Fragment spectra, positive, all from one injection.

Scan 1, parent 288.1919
143.1180 999 "C7H15N2O+"
72.0811 653 "C4H10N+"
171.1130 375 "C8H15N2O2+"
261.0545 129
144.1218 80
86.0966 75 "C5H12N+"
118.0864 62 "C5H12NO2+"
84.0810 46 "C5H10N+"
70.0655 35
172.1167 33
279.0653 32
What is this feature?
[M+H]+ of C13H25N3O4; a weak lead is Ala-Val-Val, CC(N)C(=O)NC(C(=O)NC(C(=O)O)C(C)C)C(C)C or something close to it. Estimated probability 0.62. RT 1.0 min.
Chance of each structure for C13H25N3O4 [M+H]+: Ala-Val-Val, CC(N)C(=O)NC(C(=O)NC(C(=O)O)C(C)C)C(C)C: 0.62; not listed: 0.38

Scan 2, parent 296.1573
86.0966 999 "C5H12N+"
296.1580 836 "C12H23N3NaO4+ (precursor)"
183.0741 515 "C6H12N2NaO3+"
84.0810 263 "C5H10N+"
136.0758 183 "C8H10NO+"
70.0655 125 "C4H8N+"
72.0812 114 "C4H10N+"
130.0864 113 "C6H12NO2+"
154.0844 86 "C6H13NNaO2+"
120.0808 85
87.1000 71
69.0703 65 "C5H9+"
129.1025 64
126.0550 62 "C6H8NO2+"
Identity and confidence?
Tentative composition C12H23N3NaO4+. This ion alone may not settle the call. Estimated probability 0.68. RT 1.0 min.

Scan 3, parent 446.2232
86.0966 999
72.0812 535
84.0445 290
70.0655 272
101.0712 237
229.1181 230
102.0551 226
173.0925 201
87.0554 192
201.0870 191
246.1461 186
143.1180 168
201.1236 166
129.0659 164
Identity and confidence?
By mass alone: 173.0925 C7H13N2O3+, 129.0659 C5H9N2O2+, 102.0551 C4H8NO2+, 101.0712 C4H9N2O+, 87.0554 C3H7N2O+, 86.0966 C5H12N+, 84.0445 C4H6NO+, 72.0812 C4H10N+, 70.0655 C4H8N+. Commonly read as 86.0966 (leucine or isoleucine immonium), 84.0445 (glutamate or glutamine fragment), 70.0655 (proline immonium), though other structures fit. RT 1.1 min.

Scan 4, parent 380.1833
116.0707 999 "C5H10NO2+"
237.1232 855 "C12H17N2O3+"
86.0966 847 "C5H12N+"
60.0449 568 "C2H6NO+"
84.0810 546 "C5H10N+"
70.0655 535 "C4H8N+"
105.0659 474 "C3H9N2O2+"
72.0811 408 "C4H10N+"
132.1020 376 "C6H14NO2+"
219.1334 350 "C9H19N2O4+"
136.0757 290 "C8H10NO+"
216.0979 275 "C8H14N3O4+"
102.0552 267 "C4H8NO2+"
120.0809 253
Which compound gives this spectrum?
Ion C18H26N3O6+, likely [M+H]+ of C18H25N3O6; structure open. This scan alone may not settle the call. Estimated probability 0.75. RT 1.1 min.

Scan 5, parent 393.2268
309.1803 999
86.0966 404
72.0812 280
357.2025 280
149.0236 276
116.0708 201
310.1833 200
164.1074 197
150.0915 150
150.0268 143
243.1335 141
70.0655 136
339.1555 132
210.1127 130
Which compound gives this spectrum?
By mass alone: 164.1074 C10H14NO+, 150.0915 C9H12NO+, 116.0708 C5H10NO2+, 86.0966 C5H12N+, 72.0812 C4H10N+, 70.0655 C4H8N+. Commonly read as 86.0966 (leucine or isoleucine immonium), though other structures fit. RT 1.1 min.

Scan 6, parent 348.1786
86.0966 999 "C5H12N+"
132.1020 485 "C6H14NO2+"
189.1233 483 "C8H17N2O3+"
70.0655 469 "C4H8N+"
84.0810 463 "C5H10N+"
74.0603 400 "C3H8NO+"
72.0811 383 "C4H10N+"
217.0823 373 "C8H13N2O5+"
171.0767 371 "C7H11N2O3+"
116.0707 310 "C5H10NO2+"
189.0876 304 "C7H13N2O4+"
84.0446 285 "C4H6NO+"
110.0716 265 "C5H8N3+"
143.1181 247 "C7H15N2O+"
Identity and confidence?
Tentative composition C14H26N3O7+. This scan alone may not settle the call. Estimated probability 0.55. RT 1.2 min.

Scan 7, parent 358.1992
86.0966 999 "C5H12N+"
70.0655 549 "C4H8N+"
116.0708 356 "C5H10NO2+"
72.0812 249 "C4H10N+"
84.0810 208 "C5H10N+"
245.1130 186 "C10H17N2O5+"
132.1021 169 "C6H14NO2+"
215.1393 140 "C10H19N2O3+"
243.1339 129 "C11H19N2O4+"
129.1024 127
181.0971 117 "C9H13N2O2+"
209.0927 105 "C10H13N2O3+"
84.0447 104 "C4H6NO+"
199.1806 100 "C11H23N2O+"
What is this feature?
Ion C16H28N3O6+, likely [M+H]+ of C16H27N3O6; structure open. This scan alone may not settle the call. Estimated probability 0.77. RT 1.2 min.
Chance of each structure for C16H27N3O6 [M+H]+: Glu-Pro-Ile, CCC(C)C(NC(=O)C1CCCN1C(=O)C(N)CCC(=O)O)C(=O)O: 0.11; Glu-Pro-Leu, CC(C)CC(NC(=O)C1CCCN1C(=O)C(N)CCC(=O)O)C(=O)O: 0.06; Glu-Ile-Pro, CCC(C)C(NC(=O)C(N)CCC(=O)O)C(=O)N1CCCC1C(=O)O: 0.04; not listed: 0.79

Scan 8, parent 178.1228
178.1228 999 "C11H16NO+ (precursor)"
119.0493 436 "C8H7O+ (piece *CC(=O)c1ccccc1)"
58.0657 186 "C3H8N+ dimethyliminium"
91.0544 109 "C7H7+ loss of C4H9NO"
128.9508 55
73.0288 44
120.0527 40
146.9614 36
135.9457 22
59.0734 21
149.0123 17
153.9557 16
55.9350 15
84.0810 15
Identity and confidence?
Likely trimethyl(phenacyl)azanium, C[N+](C)(C)CC(=O)c1ccccc1 (C11H16NO, [M]+). Estimated probability 0.77. RT 1.2 min.
Chance of each structure for C11H16NO [M]+: trimethyl(phenacyl)azanium, C[N+](C)(C)CC(=O)c1ccccc1: 0.77; not listed: 0.23

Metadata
Organism or sample type: Mus musculus
Acquired on: Q Exactive
Preparation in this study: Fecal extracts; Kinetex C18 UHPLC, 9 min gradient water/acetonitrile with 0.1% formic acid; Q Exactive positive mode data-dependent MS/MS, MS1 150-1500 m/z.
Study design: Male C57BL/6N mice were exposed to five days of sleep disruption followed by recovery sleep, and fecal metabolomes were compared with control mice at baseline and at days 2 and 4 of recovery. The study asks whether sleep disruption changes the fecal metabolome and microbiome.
This injection: material: feces; method: C18 UHPLC, Q Exactive, positive mode; strain: C57BL/6N
Title: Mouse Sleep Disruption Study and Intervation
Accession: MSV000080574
